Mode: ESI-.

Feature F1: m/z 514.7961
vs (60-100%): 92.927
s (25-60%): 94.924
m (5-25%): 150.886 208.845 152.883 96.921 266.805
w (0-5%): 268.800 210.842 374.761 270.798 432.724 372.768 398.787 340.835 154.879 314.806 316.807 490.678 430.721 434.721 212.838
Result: Likely inorganic or metal-containing ion.

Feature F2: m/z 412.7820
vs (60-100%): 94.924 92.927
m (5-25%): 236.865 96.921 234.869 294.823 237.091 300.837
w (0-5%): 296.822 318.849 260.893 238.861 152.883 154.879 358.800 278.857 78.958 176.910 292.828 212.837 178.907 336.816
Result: Likely inorganic or metal-containing ion.

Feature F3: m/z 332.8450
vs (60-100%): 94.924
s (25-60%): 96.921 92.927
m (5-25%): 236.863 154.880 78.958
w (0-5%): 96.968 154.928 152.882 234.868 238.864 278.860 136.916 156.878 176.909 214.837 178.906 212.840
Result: Likely inorganic or metal-containing ion.

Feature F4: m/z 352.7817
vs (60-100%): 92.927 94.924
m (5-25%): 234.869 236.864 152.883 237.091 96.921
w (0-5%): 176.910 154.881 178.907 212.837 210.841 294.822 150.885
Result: Likely inorganic or metal-containing ion.

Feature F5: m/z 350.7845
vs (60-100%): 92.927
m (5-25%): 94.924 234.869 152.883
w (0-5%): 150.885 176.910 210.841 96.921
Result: Likely inorganic or metal-containing ion.

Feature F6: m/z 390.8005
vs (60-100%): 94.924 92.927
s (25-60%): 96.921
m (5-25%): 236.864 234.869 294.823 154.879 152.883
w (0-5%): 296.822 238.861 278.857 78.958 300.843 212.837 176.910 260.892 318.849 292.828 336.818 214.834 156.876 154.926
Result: Likely inorganic or metal-containing ion.

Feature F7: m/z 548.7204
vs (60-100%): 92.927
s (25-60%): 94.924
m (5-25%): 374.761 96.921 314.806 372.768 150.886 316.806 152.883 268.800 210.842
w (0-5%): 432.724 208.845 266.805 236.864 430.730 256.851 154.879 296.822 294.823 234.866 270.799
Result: Likely inorganic or metal-containing ion.

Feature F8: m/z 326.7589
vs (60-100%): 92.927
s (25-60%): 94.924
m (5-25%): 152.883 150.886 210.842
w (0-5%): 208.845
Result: Likely inorganic or metal-containing ion.

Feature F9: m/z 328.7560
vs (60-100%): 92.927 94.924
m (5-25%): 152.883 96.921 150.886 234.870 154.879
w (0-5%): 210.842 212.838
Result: Likely inorganic or metal-containing ion.

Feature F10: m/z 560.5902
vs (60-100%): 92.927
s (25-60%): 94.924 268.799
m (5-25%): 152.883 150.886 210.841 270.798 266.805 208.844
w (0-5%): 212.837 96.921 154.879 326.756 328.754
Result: Likely inorganic or metal-containing ion.

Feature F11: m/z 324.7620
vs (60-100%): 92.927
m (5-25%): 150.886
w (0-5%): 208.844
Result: Likely inorganic or metal-containing ion.

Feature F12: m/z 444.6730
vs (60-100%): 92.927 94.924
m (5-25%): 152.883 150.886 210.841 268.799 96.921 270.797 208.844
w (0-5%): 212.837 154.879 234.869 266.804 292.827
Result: Likely inorganic or metal-containing ion.

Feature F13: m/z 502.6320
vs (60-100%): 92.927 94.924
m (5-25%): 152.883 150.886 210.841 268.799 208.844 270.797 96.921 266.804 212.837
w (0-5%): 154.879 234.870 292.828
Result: Likely inorganic or metal-containing ion.

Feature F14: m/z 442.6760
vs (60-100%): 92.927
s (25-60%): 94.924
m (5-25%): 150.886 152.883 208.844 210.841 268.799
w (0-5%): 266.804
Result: Likely inorganic or metal-containing ion.

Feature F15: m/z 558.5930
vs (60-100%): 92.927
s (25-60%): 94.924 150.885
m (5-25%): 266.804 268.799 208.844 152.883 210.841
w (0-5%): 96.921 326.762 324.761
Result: Likely inorganic or metal-containing ion.

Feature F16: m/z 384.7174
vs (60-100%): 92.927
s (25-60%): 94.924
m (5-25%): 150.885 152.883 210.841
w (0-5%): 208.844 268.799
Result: Likely inorganic or metal-containing ion.

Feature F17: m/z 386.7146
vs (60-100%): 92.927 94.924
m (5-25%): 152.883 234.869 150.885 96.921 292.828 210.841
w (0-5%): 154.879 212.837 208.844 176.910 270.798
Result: Likely inorganic or metal-containing ion.

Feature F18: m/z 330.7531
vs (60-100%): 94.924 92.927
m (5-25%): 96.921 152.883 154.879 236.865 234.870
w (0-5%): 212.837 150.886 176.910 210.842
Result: Likely inorganic or metal-containing ion.

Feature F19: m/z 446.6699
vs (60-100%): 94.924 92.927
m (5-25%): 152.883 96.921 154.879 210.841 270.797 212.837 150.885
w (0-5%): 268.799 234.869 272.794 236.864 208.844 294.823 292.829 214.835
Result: Likely inorganic or metal-containing ion.

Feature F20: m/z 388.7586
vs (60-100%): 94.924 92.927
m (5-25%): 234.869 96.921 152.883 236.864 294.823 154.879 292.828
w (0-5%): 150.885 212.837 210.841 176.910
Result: Likely inorganic or metal-containing ion.

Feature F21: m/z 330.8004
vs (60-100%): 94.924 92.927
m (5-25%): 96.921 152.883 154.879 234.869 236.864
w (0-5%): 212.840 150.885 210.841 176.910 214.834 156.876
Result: Likely inorganic or metal-containing ion.

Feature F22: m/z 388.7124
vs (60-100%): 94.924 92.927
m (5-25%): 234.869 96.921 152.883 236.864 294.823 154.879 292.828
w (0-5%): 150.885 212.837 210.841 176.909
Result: Likely inorganic or metal-containing ion.

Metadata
Organism listed for the study: Rattus norvegicus
Acquired on: Thermo Q Exactive HF-X Orbitrap
Method: negative ion mode, reversed phase HSS T3
Run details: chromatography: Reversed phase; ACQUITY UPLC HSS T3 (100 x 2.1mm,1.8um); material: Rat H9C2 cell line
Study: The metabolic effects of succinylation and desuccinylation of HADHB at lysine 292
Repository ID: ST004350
